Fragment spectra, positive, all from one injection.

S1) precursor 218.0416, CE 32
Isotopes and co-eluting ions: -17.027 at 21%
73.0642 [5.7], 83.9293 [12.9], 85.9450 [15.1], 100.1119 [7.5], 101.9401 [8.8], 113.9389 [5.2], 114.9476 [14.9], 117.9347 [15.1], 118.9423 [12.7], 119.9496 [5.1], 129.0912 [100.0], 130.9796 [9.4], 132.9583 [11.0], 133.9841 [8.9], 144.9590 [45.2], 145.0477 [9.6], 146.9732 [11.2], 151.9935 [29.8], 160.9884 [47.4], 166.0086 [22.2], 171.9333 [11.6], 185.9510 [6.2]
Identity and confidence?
Likely inorganic or metal-containing ion. Confidence 0.80. Retention time: 1004 s.

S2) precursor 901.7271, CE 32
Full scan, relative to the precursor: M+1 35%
67.0548 [3.3] C5H7+, 69.0701 [2.2] C5H9+, 71.0855 [2.6] C5H11+, 79.0545 [1.6] C6H7+, 81.0700 [4.3] C6H9+, 83.0856 [2.0] C6H11+, 85.1010 [2.4] C6H13+, 91.0542 [2.2] C7H7+, 93.0703 [1.8] C7H9+, 95.0856 [5.2] C7H11+, 105.0698 [1.5] C8H9+, 109.1018 [2.5] C8H13+, 119.0862 [1.6] C9H11+, 121.1016 [1.4] C9H13+, 239.2380 [1.7] C16H31O+, 351.2244 [4.6], 551.5032 [5.2], 573.4906 [4.5], 619.4749 [1.5] C41H63O4+, 623.5072 [3.6], 645.4825 [11.2], 901.7272 [100.0] precursor
Which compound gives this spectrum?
Composition C57H98NaO6+; not identified further. Confidence 0.97. Retention time: 1021 s.

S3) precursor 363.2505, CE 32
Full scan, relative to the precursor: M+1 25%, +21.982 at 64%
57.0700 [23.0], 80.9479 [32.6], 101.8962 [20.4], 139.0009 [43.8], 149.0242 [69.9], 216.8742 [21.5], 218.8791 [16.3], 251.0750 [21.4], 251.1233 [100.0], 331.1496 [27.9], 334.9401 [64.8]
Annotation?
Tentative composition C20H36NaO4+. The call may need more than this one scan. Retention time: 989 s.

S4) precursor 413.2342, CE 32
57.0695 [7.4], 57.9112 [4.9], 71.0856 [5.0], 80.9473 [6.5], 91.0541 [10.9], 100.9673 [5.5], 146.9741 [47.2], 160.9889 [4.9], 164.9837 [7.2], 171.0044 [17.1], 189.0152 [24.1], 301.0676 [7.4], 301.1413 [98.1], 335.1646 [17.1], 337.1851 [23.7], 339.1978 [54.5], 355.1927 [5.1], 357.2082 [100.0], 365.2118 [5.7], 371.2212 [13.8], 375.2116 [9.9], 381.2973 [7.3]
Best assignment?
Fragments with one fitting formula: 91.0541 C7H7+, 71.0856 C5H11+, 57.0695 C4H9+. No confident formula. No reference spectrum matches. The spectrum may be mixed. Retention time: 1003 s.

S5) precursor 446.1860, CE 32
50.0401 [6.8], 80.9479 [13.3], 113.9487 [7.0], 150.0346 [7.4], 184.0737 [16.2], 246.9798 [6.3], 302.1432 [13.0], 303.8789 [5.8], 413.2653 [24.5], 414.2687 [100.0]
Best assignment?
Tentative composition C21H28N5O4S+. Much of the strong signal is not assigned to this ion. Retention time: 1013 s.

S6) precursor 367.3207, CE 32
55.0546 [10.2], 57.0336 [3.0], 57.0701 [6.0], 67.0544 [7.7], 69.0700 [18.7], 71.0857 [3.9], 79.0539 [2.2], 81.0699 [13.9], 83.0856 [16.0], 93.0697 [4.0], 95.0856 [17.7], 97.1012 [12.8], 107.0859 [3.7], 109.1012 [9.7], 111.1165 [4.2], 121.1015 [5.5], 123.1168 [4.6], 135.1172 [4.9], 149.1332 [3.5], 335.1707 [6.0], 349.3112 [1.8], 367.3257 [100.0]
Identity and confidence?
Candidate ion formulas, none certain: C23H43O3+ (score 0.97, explains 95%). Assuming C23H43O3+: peaks explained: 349.3112 C23H41O2+, 149.1332 C11H17+, 135.1172 C10H15+, 123.1168 C9H15+, 121.1015 C9H13+, 111.1165 C8H15+, 109.1012 C8H13+, 107.0859 C8H11+, 97.1012 C7H13+, 95.0856 C7H11+, 93.0697 C7H9+, 83.0856 C6H11+, 81.0699 C6H9+, 79.0539 C6H7+, 71.0857 C5H11+, 69.0700 C5H9+, 67.0544 C5H7+, 57.0701 C4H9+, 57.0336 C3H5O+, 55.0546 C4H7+. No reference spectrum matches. The spectrum may be mixed. Retention time: 983 s.

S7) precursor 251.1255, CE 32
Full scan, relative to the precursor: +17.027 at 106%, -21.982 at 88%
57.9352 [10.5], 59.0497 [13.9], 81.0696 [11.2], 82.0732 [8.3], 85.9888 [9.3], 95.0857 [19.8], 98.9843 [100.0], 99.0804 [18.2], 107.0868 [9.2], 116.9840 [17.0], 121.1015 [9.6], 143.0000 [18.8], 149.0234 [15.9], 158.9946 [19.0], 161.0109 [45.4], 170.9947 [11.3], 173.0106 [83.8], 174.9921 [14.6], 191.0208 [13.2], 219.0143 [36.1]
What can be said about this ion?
Fragments with one fitting formula: 121.1015 C9H13+, 99.0804 C6H11O+, 95.0857 C7H11+, 81.0696 C6H9+, 59.0497 C3H7O+. No confident formula. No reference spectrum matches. Retention time: 1003 s.

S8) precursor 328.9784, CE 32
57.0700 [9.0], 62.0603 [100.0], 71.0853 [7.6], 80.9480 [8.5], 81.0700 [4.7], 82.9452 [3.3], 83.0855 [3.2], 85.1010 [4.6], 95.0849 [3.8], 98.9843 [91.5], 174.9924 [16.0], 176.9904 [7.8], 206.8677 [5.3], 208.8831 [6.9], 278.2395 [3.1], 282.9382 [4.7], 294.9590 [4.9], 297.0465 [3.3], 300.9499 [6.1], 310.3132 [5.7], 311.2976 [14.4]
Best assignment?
Fragments with one fitting formula: 71.0853 C5H11+, 62.0603 C2H8NO+, 57.0700 C4H9+. No confident formula. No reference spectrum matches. The spectrum may be mixed. Retention time: 990 s.

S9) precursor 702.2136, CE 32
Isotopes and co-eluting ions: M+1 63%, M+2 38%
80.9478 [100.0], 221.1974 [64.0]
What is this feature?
Likely siloxane background ion. A better scan would help confirm this. Confidence 0.93. Retention time: 1007 s.

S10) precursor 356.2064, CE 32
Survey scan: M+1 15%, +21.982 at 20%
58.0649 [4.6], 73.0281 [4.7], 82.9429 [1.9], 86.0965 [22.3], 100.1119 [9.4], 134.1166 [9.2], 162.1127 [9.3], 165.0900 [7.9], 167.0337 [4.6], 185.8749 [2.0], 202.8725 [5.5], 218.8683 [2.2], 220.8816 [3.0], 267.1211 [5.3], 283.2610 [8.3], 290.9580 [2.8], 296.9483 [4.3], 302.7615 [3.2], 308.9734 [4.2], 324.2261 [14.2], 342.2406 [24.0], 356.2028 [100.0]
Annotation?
Fragments with one fitting formula: 162.1127 C7H16NO3+, 100.1119 C6H14N+, 86.0965 C5H12N+, 73.0281 C3H5O2+, 58.0649 C3H8N+. Often a marker: 86.0965 (leucine or isoleucine immonium); isomers are possible. No confident formula. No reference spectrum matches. Retention time: 1021 s.

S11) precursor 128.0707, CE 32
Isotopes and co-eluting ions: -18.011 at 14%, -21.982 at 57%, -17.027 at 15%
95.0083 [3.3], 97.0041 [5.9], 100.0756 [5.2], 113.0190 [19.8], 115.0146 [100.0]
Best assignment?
Tentative composition C6H10NO2+. The call may need more than this one scan. Much of the strong signal is not assigned to this ion. Retention time: 1004 s.

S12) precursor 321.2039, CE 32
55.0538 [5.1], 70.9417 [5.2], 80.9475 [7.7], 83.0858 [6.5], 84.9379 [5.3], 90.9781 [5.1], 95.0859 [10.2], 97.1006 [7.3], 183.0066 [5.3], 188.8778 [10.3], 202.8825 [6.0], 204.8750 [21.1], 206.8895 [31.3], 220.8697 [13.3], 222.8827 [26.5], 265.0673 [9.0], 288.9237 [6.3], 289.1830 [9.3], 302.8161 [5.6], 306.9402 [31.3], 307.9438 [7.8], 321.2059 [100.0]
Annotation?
Fragments with one fitting formula: 95.0859 C7H11+, 83.0858 C6H11+, 55.0538 C4H7+. No confident formula. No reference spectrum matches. The spectrum may be mixed. Retention time: 1023 s.

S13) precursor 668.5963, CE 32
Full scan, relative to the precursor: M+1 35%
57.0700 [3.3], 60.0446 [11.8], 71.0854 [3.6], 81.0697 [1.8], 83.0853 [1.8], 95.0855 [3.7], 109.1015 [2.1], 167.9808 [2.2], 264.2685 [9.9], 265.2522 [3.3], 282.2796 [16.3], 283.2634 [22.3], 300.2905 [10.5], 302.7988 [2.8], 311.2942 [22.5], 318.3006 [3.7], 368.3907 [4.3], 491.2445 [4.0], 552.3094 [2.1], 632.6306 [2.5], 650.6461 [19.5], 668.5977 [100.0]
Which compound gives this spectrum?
Fragments with one fitting formula: 109.1015 C8H13+, 95.0855 C7H11+, 83.0853 C6H11+, 81.0697 C6H9+, 71.0854 C5H11+, 60.0446 C2H6NO+, 57.0700 C4H9+. No confident formula. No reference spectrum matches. Retention time: 984 s.

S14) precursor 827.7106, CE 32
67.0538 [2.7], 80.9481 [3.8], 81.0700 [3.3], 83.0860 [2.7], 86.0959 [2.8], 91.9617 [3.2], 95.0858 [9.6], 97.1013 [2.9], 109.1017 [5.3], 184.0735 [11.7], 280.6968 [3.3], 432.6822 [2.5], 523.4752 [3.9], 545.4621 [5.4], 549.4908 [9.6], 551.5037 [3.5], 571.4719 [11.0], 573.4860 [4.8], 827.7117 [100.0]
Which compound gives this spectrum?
Fragments with one fitting formula: 109.1017 C8H13+, 97.1013 C7H13+, 95.0858 C7H11+, 83.0860 C6H11+, 81.0700 C6H9+, 67.0538 C5H7+. No confident formula. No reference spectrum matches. Retention time: 1017 s.

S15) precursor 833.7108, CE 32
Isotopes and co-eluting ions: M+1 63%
86.0966 [8.0] C5H12N+, 125.0001 [5.7] C2H6O4P+, 184.0736 [100.0] C5H15NO4P+
Which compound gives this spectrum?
A weak lead: SM 42:0;O3, C47H97N2O7P, [M+H]+. The call may need more than this one scan. Confidence 0.51. Retention time: 1023 s.

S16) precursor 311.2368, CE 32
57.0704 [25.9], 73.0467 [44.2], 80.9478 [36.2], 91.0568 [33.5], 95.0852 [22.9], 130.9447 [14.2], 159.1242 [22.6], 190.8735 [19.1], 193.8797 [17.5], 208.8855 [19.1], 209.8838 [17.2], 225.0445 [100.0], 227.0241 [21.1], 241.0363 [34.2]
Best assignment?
Likely siloxane background ion. May be an in-source fragment. Confidence 0.95. The spectrum may be mixed. Retention time: 1013 s.

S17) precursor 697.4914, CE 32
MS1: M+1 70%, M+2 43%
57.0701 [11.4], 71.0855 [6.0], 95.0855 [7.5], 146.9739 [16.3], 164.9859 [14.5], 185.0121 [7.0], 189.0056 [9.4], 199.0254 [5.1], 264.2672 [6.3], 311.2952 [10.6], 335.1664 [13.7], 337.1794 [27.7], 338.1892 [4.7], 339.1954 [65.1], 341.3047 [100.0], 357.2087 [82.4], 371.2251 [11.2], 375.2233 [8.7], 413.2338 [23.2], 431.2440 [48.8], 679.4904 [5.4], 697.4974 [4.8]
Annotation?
Fragments with one fitting formula: 95.0855 C7H11+, 71.0855 C5H11+, 57.0701 C4H9+. No confident formula. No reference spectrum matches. Retention time: 1001 s.

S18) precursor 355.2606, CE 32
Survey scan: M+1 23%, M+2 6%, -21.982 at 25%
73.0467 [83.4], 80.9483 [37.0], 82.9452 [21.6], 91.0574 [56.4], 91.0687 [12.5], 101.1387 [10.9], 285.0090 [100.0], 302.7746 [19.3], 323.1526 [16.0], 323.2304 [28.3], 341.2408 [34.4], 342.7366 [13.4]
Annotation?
Likely siloxane background ion. Confidence 0.95. Retention time: 1004 s.

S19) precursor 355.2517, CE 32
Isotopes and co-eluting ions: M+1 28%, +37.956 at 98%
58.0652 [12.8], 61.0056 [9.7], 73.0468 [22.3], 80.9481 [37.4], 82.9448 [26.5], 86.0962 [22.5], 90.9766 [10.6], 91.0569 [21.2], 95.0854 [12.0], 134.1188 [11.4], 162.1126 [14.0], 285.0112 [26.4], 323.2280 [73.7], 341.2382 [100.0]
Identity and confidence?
Fragments with one fitting formula: 95.0854 C7H11+, 86.0962 C5H12N+, 58.0652 C3H8N+. Often a marker: 86.0962 (leucine or isoleucine immonium); isomers are possible. No confident formula. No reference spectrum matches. Retention time: 1022 s.

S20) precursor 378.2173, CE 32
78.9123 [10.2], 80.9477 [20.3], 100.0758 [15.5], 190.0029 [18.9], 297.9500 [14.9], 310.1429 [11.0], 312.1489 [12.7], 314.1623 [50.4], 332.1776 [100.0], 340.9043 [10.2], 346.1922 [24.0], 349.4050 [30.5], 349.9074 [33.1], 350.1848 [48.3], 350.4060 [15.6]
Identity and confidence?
Mass differences fit CH4O to 346.1922. Fragments with one fitting formula: 100.0758 C5H10NO+. No confident formula. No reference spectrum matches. Retention time: 998 s.

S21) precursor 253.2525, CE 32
55.0548 [10.4] C4H7+, 57.0701 [56.1] C4H9+, 67.0546 [10.1] C5H7+, 69.0701 [11.2] C5H9+, 71.0857 [27.6] C5H11+, 74.9378 [16.0], 81.0701 [27.7] C6H9+, 83.0858 [18.3] C6H11+, 85.1015 [21.1] C6H13+, 87.0802 [26.9] C5H11O+, 95.0855 [44.2] C7H11+, 97.1013 [19.0] C7H13+, 98.9845 [49.1], 109.1014 [25.0] C8H13+, 123.1174 [12.7] C9H15+, 141.0538 [38.5], 163.0065 [13.1], 175.0064 [22.8], 179.1059 [13.2], 197.1171 [100.0], 210.8823 [17.6], 221.1163 [15.4]
Best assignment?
Composition C17H33O+; not identified further. Confidence 0.99. The spectrum may be mixed. Retention time: 988 s.

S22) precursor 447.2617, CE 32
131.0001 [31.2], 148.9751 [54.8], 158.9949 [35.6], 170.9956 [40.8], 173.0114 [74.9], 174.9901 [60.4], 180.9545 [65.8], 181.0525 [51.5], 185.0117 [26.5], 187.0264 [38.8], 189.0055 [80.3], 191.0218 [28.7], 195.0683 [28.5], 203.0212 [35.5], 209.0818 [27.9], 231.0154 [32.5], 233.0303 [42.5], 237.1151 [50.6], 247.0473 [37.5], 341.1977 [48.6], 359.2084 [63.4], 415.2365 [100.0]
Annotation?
Mass differences fit CH4O to 415.2365. No confident formula. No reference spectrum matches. Retention time: 1003 s.

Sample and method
Source: Homo sapiens
Instrument: Thermo Q Exactive HF-X Orbitrap
Preparation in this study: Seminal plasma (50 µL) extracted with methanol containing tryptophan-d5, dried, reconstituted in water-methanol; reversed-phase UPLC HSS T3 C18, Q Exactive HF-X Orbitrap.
Material: seminal plasma
Clinical group: low semen quality
Birth outcome: Live birth
Sample: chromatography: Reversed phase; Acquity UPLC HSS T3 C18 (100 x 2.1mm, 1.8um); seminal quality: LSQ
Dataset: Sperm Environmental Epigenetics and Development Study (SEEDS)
